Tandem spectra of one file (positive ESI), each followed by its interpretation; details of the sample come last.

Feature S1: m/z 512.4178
512.417:1.000 (C26H58NO8+ (precursor))
495.434:0.022
495.408:0.066
495.380:0.013
495.358:0.025
494.377:0.025
477.408:0.108
477.363:0.019
463.367:0.024
445.364:0.030
371.357:0.022
327.202:0.348 (C14H31O8+)
239.158:0.009
239.137:0.013
177.114:0.026
133.086:0.058 (C6H13O3+)
107.088:0.009
89.059:0.025 (C4H9O2+)
Result: Best ion formula, uncertain: C26H58NO8+. It comes off at 3.3 min.
Candidates for C26H54O8 [M+NH4]+, with the chance of each: Dodecylheptaglycol, CCCCCCCCCCCCOCCOCCOCCOCCOCCOCCOCCO: 0.39; none of these: 0.61

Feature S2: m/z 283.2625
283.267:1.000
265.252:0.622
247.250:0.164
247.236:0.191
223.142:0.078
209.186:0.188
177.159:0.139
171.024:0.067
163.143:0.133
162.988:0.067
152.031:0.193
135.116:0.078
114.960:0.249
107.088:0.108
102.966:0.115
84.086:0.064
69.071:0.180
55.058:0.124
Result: Losses from the precursor: H2O to 265.252. Small ions: 69.071 C5H9+. It comes off at 3.1 min.

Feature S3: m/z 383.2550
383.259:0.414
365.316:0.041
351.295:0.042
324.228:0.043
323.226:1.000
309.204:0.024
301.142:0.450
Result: Best ion formula, uncertain: C20H40KO4+. This ion alone may not settle the call. It comes off at 3.1 min.

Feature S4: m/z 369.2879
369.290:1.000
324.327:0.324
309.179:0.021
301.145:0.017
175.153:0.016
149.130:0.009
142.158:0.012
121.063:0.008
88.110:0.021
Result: Best ion formula, uncertain: C20H43NaO2P+. This ion alone may not settle the call. It comes off at 3.2 min.

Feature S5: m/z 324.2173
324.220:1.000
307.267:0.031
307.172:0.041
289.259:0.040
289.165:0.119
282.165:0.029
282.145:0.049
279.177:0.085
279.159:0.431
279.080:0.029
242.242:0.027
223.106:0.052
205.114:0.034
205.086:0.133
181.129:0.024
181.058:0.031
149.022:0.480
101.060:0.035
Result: Tentative formulas, best first: C18H30NO4+ 0.60. Under C18H30NO4+: peaks explained: 279.159 C16H23O4+, 149.022 C8H5O3+, 101.060 C5H9O2+. Losses from the precursor: C2H7N to 279.159. It comes off at 3.3 min.

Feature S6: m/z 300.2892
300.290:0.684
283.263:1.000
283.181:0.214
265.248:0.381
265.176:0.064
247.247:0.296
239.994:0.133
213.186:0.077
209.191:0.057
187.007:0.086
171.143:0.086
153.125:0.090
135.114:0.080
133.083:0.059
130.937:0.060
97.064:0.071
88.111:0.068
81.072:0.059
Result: Ion formula C18H38NO2+; adduct and structure open. This scan alone may not settle the call. It comes off at 3.3 min.

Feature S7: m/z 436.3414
436.341:1.000 (C26H46NO4+ (precursor))
419.370:0.068
419.349:0.024
418.353:0.027
401.339:0.031
395.304:0.065 (C23H41NO4+•)
395.110:0.041
391.322:0.026 (C25H43O3+ loss of CH3NO)
391.285:0.485 (C24H39O4+ loss of C2H7N)
377.130:0.129
279.159:0.086 (C16H23O4+)
261.150:0.025
261.049:0.025
217.060:0.025
167.031:0.096
149.022:0.429 (C8H5O3+)
71.085:0.023 (C5H11+)
57.072:0.024
Result: Ion C26H46NO4+, likely [M+NH4]+ of C26H42O4; structure open. Likely class: Benzene and substituted derivatives. This scan alone may not settle the call. It comes off at 3.4 min.

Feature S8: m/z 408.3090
408.311:0.443 (C24H42NO4+ (precursor))
391.285:0.622 (C24H39O4+ loss of NH3)
362.302:0.111 (C23H40NO2+ loss of CH2O2)
294.170:0.029
279.156:0.095
266.174:0.115 (C15H24NO3+)
250.177:0.403
249.171:0.032
221.174:0.320 (C11H25O4+)
220.164:0.046
206.150:0.037
195.122:0.057
192.136:0.049
178.118:0.040
167.034:0.132 (C8H7O4+)
149.023:1.000 (C8H5O3+)
81.019:0.050 (CH5O4+)
71.087:0.030
Result: Ion C24H42NO4+, likely [M+NH4]+ of C24H38O4; structure open. Likely class: Benzene and substituted derivatives. It comes off at 3.3 min.
Candidates for C24H38O4 [M+NH4]+, with the chance of each: Bis(2-ethylhexyl) terephthalate, CCCCC(CC)COC(=O)c1ccc(C(=O)OCC(CC)CCCC)cc1: 0.30; bis(2-ethylhexyl) benzene-1,3-dicarboxylate, CCCCC(CC)COC(=O)c1cccc(C(=O)OCC(CC)CCCC)c1: 0.09; dioctyl benzene-1,4-dicarboxylate, CCCCCCCCOC(=O)c1ccc(C(=O)OCCCCCCCC)cc1: 0.06; bis(6-methylheptyl) benzene-1,3-dicarboxylate, CC(C)CCCCCOC(=O)c1cccc(C(=O)OCCCCCC(C)C)c1: 0.04; dioctyl benzene-1,3-dicarboxylate, CCCCCCCCOC(=O)c1cccc(C(=O)OCCCCCCCC)c1: 0.04; none of these: 0.47

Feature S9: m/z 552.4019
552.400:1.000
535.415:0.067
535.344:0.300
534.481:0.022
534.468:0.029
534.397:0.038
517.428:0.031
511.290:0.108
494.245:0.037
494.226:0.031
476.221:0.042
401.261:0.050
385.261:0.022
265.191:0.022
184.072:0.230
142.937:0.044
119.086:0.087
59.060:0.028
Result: Best ion formula, uncertain: C28H59NO7P+. This scan alone may not settle the call. It comes off at 3.1 min.

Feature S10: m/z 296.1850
279.159:0.196 (C16H23O4+ loss of NH3)
205.086:0.163
149.023:1.000 (C8H5O3+)
121.028:0.032
Result: [M+NH4]+ of C16H22O4; probably Dibutyl phthalate, CCCCOC(=O)c1ccccc1C(=O)OCCCC or a near isomer. Likely class: Benzene and substituted derivatives. It comes off at 3.1 min.
Candidates for C16H22O4 [M+NH4]+, with the chance of each: Dibutyl phthalate, CCCCOC(=O)c1ccccc1C(=O)OCCCC: 0.45; Diisobutyl phthalate, CC(C)COC(=O)c1ccccc1C(=O)OCC(C)C: 0.03; none of these: 0.52

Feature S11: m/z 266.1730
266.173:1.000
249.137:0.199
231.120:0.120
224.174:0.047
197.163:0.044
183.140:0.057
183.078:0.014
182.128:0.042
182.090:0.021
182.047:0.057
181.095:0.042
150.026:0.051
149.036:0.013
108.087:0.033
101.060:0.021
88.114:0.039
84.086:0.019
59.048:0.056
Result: Ion formula C13H25NNaO3+; adduct and structure open. This ion alone may not settle the call. It comes off at 3.1 min.

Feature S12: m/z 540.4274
540.426:1.000 (C31H58NO6+ (precursor))
523.403:0.649
522.412:0.049 (C31H56NO5+ loss of H2O)
505.415:0.065
487.372:0.057
461.396:0.042 (C30H53O3+ loss of CH5NO3)
271.118:0.114 (C13H19O6+)
253.107:0.318 (C13H17O5+)
251.205:0.033
235.098:0.127
217.089:0.044
211.097:0.050 (C11H15O4+)
209.116:0.044 (C12H17O3+)
207.097:0.047
191.105:0.289 (C12H15O2+)
189.092:0.030 (C12H13O2+)
165.091:0.099 (C10H13O2+)
149.095:0.039 (C10H13O+)
Result: Best ion formula, uncertain: C31H58NO6+. It comes off at 3.3 min.

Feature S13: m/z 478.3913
478.392:0.654 (C29H52NO4+ (precursor))
461.379:0.071
461.280:0.036
460.305:0.045
88.112:1.000 (C5H14N+)
Result: Ion formula C29H52NO4+; adduct and structure open. This scan alone may not settle the call. It comes off at 3.0 min.

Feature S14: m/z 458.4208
458.422:0.976 (C27H56NO4+ (precursor))
441.375:0.065
441.358:0.061
441.332:0.079
423.375:0.092
423.333:0.038
409.336:0.038
399.251:0.025
398.304:0.066
398.196:0.050
391.346:0.031
315.178:0.080
286.176:0.040
283.258:0.021
88.112:1.000 (C5H14N+)
59.062:0.044
Result: Best ion formula, uncertain: C27H56NO4+. This scan alone may not settle the call. It comes off at 3.4 min.

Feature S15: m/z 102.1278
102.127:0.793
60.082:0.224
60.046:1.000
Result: Best ion formula, uncertain: C6H16N+. It comes off at 3.4 min.

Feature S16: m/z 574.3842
574.385:1.000 (C28H58NNaO7P+ (precursor))
557.456:0.051
539.451:0.024
515.312:0.260 (C25H49NaO7P+ loss of C3H9N)
369.340:0.019
296.194:0.018
296.180:0.021
279.158:0.886 (C16H23O4+)
205.085:0.307 (C12H13O3+)
149.022:0.462 (C8H5O3+)
104.109:0.020
Result: Ion C28H58NNaO7P+, likely [M+Na]+ of C28H58NO7P; structure open. Likely class: Glycerophospholipids. It comes off at 3.3 min.

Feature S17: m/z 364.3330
364.331:0.208 (C20H47NO2P+ (precursor))
347.308:0.691 (C20H44O2P+ loss of NH3)
329.296:1.000
328.296:0.052
327.290:0.088
323.226:0.483
273.277:0.029
255.259:0.128
254.259:0.037
253.255:0.051
237.246:0.021
151.093:0.048
149.022:0.035
57.071:0.031
Result: Best ion formula, uncertain: C20H47NO2P+. This ion alone may not settle the call. It comes off at 3.2 min.

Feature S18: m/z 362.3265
362.327:0.147 (C20H44NO4+ (precursor))
345.300:0.475 (C20H41O4+ loss of NH3)
327.290:1.000 (C20H39O3+ loss of H2O + NH3)
271.262:0.076 (C17H35O2+ loss of C3H9NO2)
253.252:0.269 (C17H33O+)
235.242:0.021
123.117:0.024
109.101:0.029
97.101:0.021
95.086:0.044 (C7H11+)
85.102:0.028
81.071:0.023
71.087:0.039
57.072:0.042
Result: Probably MG 17:0, C20H40O4, as [M+NH4]+. It comes off at 3.1 min.

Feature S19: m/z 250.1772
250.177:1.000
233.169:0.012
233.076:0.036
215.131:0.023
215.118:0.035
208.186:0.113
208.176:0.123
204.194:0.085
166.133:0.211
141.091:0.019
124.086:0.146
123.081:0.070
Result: Ion formula C13H25NNaO2+; adduct and structure open. This ion alone may not settle the call. It comes off at 3.2 min.

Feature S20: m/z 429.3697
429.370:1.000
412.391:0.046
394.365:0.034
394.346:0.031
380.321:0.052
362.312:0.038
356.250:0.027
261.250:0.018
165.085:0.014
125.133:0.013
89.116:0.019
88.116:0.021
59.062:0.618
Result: Ion formula C24H49N2O4+; adduct and structure open. This ion alone may not settle the call. It comes off at 3.4 min.

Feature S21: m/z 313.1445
313.145:0.383 (C19H21O4+ (precursor))
295.278:0.027
281.248:0.085
239.072:0.043
205.084:0.281 (C12H13O3+)
149.022:1.000 (C8H5O3+)
125.134:0.031
121.026:0.027
91.054:0.732 (C7H7+)
67.050:0.026
65.039:0.027
57.072:0.020
Result: [M+H]+ of C19H20O4; probably Benzyl butyl phthalate, CCCCOC(=O)c1ccccc1C(=O)OCc1ccccc1 or a near isomer. Likely class: Benzene and substituted derivatives. It comes off at 3.0 min.
Candidates for C19H20O4 [M+H]+, with the chance of each: Benzyl butyl phthalate, CCCCOC(=O)c1ccccc1C(=O)OCc1ccccc1: 0.45; none of these: 0.55

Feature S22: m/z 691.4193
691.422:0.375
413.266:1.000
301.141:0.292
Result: Ion formula C40H60NaO8+; adduct and structure open. This scan alone may not settle the call. It comes off at 3.3 min.

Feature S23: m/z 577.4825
577.477:1.000 (C36H65O5+ (precursor))
559.473:0.428 (C36H63O4+ loss of H2O)
541.469:0.025
541.449:0.045
519.366:0.095
477.396:0.023 (C30H53O4+)
475.386:0.021
475.366:0.019
449.381:0.037
435.349:0.025
431.351:0.030 (C28H47O3+)
419.398:0.035
419.379:0.033
405.387:0.029
405.365:0.023
399.322:0.028
307.257:0.023
305.255:0.032
Result: Best ion formula, uncertain: C36H65O5+. This scan alone may not settle the call. It comes off at 3.3 min.

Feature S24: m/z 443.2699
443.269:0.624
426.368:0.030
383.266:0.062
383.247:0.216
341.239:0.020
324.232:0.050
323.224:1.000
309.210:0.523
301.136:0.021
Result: Tentative formulas, best first: C29H35N2O2+ 0.49. Losses from the precursor: C2H4O2 to 383.247. It comes off at 3.1 min.

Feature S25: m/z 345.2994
345.301:0.484 (C20H41O4+ (precursor))
328.307:0.027
328.213:0.039
328.081:0.345
327.290:1.000 (C20H39O3+ loss of H2O)
296.266:0.052
285.169:0.368
271.264:0.101 (C17H35O2+ loss of C3H6O2)
253.252:0.252 (C17H33O+ loss of C3H8O3)
155.029:0.054
123.116:0.037
109.101:0.035
97.102:0.036
95.086:0.046 (C7H11+)
85.101:0.035
81.079:0.027
71.089:0.042
59.063:0.047
Result: Ion C20H41O4+, likely [M+H]+ of C20H40O4; structure open. Likely class: Glycerolipids. This scan alone may not settle the call. It comes off at 3.2 min.

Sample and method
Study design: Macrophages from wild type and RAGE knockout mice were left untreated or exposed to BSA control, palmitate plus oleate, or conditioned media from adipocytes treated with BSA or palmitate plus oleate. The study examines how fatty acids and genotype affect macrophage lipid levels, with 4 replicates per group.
Run type: pooled QC
Method: QTOF positive mode
Data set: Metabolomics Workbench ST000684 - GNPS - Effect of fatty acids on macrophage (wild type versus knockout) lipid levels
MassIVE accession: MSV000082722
